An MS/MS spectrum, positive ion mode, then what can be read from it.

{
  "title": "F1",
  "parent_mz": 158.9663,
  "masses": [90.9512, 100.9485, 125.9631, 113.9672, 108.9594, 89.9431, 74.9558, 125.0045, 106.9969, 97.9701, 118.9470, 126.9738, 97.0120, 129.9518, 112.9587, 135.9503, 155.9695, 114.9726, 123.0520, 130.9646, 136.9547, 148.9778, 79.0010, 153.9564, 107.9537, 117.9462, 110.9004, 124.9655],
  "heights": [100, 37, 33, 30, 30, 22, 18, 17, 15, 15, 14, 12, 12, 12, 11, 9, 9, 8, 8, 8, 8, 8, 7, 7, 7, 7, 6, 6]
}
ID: Likely inorganic or metal-containing ion. Retention 13 s.

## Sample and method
The study covers: Mus musculus, Leishmania major
Acquired on: maXis
Study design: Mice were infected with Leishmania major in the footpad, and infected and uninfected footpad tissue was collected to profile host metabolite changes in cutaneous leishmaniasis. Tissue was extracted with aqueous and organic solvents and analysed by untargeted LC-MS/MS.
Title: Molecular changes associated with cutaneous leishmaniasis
